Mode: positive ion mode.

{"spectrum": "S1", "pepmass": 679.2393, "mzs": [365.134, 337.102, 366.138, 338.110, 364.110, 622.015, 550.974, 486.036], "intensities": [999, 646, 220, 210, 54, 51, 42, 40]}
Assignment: Ranked ion formulas (unconfirmed): C36H39O13+ (65% of fragment height). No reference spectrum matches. tR 1.1 min.

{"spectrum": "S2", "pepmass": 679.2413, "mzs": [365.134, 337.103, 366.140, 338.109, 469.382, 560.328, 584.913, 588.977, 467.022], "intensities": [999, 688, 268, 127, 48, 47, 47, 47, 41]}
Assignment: Best ion formula, uncertain: C35H35N8O5S+. This scan alone may not settle the call. tR 1.4 min.
Structure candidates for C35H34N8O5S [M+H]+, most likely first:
  [C-]#[N+]C(=Cc1cc2c(s1)-c1ccc(N(C)CCOC(=O)NCc3ccc(COc4nc(N)nc5nc[nH]c45)cc3)cc1C2(C)C)C(=O)OC, p=9%
  COC(=O)C(C#N)=Cc1cc2c(s1)-c1ccc(N(C)CCOC(=O)NCc3ccc(COc4nc(N)nc5nc[nH]c45)cc3)cc1C2(C)C, p=4%
  something else, p=87%

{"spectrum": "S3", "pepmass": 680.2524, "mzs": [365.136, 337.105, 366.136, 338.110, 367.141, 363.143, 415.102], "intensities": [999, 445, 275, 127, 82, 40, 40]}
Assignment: Ranked ion formulas (unconfirmed): C32H42NO15+ (75% of fragment height). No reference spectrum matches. tR 1.4 min.

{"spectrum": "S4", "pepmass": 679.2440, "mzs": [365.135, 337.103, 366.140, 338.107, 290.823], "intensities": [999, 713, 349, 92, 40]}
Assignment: Best ion formula, uncertain: C35H35N8O5S+. This scan alone may not settle the call. tR 1.4 min.
Structure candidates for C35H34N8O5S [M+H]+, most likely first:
  [C-]#[N+]C(=Cc1cc2c(s1)-c1ccc(N(C)CCOC(=O)NCc3ccc(COc4nc(N)nc5nc[nH]c45)cc3)cc1C2(C)C)C(=O)OC, p=10%
  COC(=O)C(C#N)=Cc1cc2c(s1)-c1ccc(N(C)CCOC(=O)NCc3ccc(COc4nc(N)nc5nc[nH]c45)cc3)cc1C2(C)C, p=4%
  something else, p=86%

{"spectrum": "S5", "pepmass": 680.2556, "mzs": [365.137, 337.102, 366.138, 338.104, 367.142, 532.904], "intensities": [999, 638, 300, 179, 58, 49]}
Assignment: Ranked ion formulas (unconfirmed): C32H42NO15+ (74% of fragment height). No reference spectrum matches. tR 1.5 min.

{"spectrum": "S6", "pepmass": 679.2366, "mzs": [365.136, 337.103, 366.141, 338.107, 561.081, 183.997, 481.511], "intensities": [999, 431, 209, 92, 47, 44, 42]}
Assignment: Best ion formula, uncertain: C35H35N8O5S+. This scan alone may not settle the call. tR 1.5 min.
Structure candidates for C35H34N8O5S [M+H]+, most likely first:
  [C-]#[N+]C(=Cc1cc2c(s1)-c1ccc(N(C)CCOC(=O)NCc3ccc(COc4nc(N)nc5nc[nH]c45)cc3)cc1C2(C)C)C(=O)OC, p=7%
  COC(=O)C(C#N)=Cc1cc2c(s1)-c1ccc(N(C)CCOC(=O)NCc3ccc(COc4nc(N)nc5nc[nH]c45)cc3)cc1C2(C)C, p=3%
  something else, p=90%

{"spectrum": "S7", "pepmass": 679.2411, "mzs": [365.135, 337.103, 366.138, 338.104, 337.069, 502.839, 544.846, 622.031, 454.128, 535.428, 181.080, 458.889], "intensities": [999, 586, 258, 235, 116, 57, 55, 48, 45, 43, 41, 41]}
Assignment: Best ion formula, uncertain: C35H35N8O5S+. This scan alone may not settle the call. tR 1.6 min.
Structure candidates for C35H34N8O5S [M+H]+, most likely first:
  [C-]#[N+]C(=Cc1cc2c(s1)-c1ccc(N(C)CCOC(=O)NCc3ccc(COc4nc(N)nc5nc[nH]c45)cc3)cc1C2(C)C)C(=O)OC, p=9%
  COC(=O)C(C#N)=Cc1cc2c(s1)-c1ccc(N(C)CCOC(=O)NCc3ccc(COc4nc(N)nc5nc[nH]c45)cc3)cc1C2(C)C, p=4%
  something else, p=87%

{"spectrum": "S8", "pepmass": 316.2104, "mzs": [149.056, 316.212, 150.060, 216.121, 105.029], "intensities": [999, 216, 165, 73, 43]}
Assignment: Best ion formula, uncertain: C16H30NO5+. This scan alone may not settle the call. Some main peaks are unassigned, so the spectrum may be mixed. tR 2.1 min.

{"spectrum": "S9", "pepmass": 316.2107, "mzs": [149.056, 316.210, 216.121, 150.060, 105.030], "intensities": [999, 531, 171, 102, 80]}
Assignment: Best ion formula, uncertain: C16H30NO5+. This scan alone may not settle the call. Some main peaks are unassigned, so the spectrum may be mixed. tR 2.1 min.

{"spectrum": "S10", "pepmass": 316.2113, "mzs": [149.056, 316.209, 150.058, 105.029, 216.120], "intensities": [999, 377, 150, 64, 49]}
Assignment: The ion is C16H30NO5+. This scan alone may not settle the call. Some main peaks are unassigned, so the spectrum may be mixed. tR 2.1 min.

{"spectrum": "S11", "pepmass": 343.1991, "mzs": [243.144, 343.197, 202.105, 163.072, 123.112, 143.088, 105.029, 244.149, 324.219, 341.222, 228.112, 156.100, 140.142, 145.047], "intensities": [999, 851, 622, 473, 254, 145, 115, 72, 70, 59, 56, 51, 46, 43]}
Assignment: Best ion formula, uncertain: C18H28N2NaO3+. tR 2.4 min.
Fragment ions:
  105.029 C2H5N2O3+
  140.142 C9H18N+
  163.072 C8H12NaO2+
  243.144 C13H20N2NaO+
  343.197 C18H28N2NaO3+ precursor
Structure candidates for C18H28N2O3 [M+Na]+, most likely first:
  CC(C)CC(NC(=O)OC(C)(C)C)C(=O)NCc1ccccc1, p=43%
  something else, p=57%

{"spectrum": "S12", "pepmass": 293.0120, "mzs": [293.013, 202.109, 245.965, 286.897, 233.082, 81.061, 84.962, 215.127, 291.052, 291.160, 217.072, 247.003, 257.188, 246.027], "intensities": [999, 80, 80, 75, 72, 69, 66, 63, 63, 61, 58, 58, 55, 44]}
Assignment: The ion is C9H10N4NaO2S2+. This ion alone may not settle the call. tR 2.4 min.

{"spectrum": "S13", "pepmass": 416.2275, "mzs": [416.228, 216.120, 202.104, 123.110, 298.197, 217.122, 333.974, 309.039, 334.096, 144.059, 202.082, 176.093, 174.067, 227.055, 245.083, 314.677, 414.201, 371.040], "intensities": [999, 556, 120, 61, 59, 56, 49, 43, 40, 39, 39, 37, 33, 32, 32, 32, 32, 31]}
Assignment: C20H34NO8+; most likely C20H33NO8 as [M+H]+. No structure assigned. This scan alone may not settle the call. tR 2.5 min.
Fragment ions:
  202.104 C9H16NO4+
  216.120 C10H18NO4+
  227.055 C10H11O6+
  298.197 C16H28NO4+
  416.228 C20H34NO8+ precursor
Structure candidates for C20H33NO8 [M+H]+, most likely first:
  COC(=O)CCC(=O)OCCN1C(C)(C)CC(OC(=O)CCC(=O)O)CC1(C)C (in silico), p=16%
  something else, p=84%

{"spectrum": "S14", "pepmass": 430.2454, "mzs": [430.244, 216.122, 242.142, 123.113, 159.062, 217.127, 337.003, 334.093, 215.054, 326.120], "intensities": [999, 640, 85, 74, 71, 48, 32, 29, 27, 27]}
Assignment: [M+H]+ of C21H35NO8; best candidate, uncertain: COC(=O)CCC(=O)OCCN1C(C)(C)CC(OC(=O)CCC(=O)OC)CC1(C)C. Class: Carboxylic acids and derivatives. This scan alone may not settle the call. tR 2.7 min.
Fragment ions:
  215.054 C9H11O6+
  216.122 C10H18NO4+
  430.244 C21H36NO8+ precursor
Structure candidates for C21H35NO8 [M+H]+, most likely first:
  COC(=O)CCC(=O)OCCN1C(C)(C)CC(OC(=O)CCC(=O)OC)CC1(C)C, p=62%
  something else, p=38%

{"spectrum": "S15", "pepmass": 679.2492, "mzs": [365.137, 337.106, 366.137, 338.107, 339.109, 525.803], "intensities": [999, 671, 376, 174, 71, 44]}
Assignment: Best ion formula, uncertain: C38H40NaO10+. This ion alone may not settle the call. tR 2.7 min.

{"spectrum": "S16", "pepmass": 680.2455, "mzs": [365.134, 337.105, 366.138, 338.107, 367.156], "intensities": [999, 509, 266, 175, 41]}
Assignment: Ranked ion formulas (unconfirmed): C39H38NO10+ (79% of fragment height). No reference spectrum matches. tR 2.9 min.

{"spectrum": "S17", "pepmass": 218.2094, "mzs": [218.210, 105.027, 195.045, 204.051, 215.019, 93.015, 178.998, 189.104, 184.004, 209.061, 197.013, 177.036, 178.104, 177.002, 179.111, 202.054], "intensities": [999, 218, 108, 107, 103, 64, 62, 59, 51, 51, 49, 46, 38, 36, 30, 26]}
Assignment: Best ion formula, uncertain: C12H28NO2+. This scan alone may not settle the call. tR 2.9 min.

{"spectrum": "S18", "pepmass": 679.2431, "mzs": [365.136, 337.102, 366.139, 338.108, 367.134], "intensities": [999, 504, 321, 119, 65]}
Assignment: Ranked ion formulas (unconfirmed): C29H43O18+ (74% of fragment height). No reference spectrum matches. tR 2.9 min.

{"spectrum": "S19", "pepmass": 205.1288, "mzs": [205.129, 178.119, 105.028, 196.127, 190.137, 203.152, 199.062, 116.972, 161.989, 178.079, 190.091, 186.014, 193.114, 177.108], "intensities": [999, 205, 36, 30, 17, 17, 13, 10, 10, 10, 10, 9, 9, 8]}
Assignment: The ion is C10H18N2NaO+. This scan alone may not settle the call. tR 3.0 min.
Fragment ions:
  178.119 C9H17NNaO+ loss of HCN
  205.129 C10H18N2NaO+ precursor

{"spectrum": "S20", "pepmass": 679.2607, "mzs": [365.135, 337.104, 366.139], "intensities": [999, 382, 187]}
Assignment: Ranked ion formulas (unconfirmed): C33H43O15+ (62% of fragment height). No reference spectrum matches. tR 3.0 min.

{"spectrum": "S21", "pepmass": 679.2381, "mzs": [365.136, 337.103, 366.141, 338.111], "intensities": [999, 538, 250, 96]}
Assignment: Best ion formula, uncertain: C34H40NaO13+. This ion alone may not settle the call. tR 3.2 min.

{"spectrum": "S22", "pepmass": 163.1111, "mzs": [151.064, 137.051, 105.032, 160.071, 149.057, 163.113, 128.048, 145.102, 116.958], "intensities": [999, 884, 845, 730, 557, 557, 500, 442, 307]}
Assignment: Best ion formula, uncertain: C11H15O+. The call may need more than this one scan. tR 3.3 min.

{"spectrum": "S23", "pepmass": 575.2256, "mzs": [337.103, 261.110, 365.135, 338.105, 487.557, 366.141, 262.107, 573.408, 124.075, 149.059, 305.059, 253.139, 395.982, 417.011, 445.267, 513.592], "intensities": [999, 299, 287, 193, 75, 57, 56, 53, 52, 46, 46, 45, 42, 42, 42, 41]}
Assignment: C31H36NaO9+; most likely C31H36O9 as [M+Na]+. No structure assigned. This scan alone may not settle the call. tR 3.4 min.
Fragment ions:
  149.059 C9H9O2+
  253.139 C12H22NaO4+

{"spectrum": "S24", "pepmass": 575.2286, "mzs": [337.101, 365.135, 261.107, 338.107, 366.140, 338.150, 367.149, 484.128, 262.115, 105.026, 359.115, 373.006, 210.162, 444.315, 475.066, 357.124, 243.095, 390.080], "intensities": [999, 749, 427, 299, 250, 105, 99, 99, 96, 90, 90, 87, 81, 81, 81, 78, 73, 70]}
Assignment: C31H36NaO9+; most likely C31H36O9 as [M+Na]+. No structure assigned. This scan alone may not settle the call. tR 3.4 min.
Fragment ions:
  261.107 C13H18NaO4+
  337.101 C18H18NaO5+

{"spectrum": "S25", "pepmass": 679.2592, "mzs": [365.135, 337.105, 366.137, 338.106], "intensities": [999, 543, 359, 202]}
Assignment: Ranked ion formulas (unconfirmed): C33H43O15+ (68% of fragment height). The first would be C33H42O15 as [M+H]+. Under C33H43O15+: fragment formulas: 365.135 C22H21O5+, 337.105 C20H17O5+. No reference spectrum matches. tR 3.5 min.

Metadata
Mass spectrometer: maXis
Sample metadata: run type: blank
Dataset: DrugMetabolism
Repository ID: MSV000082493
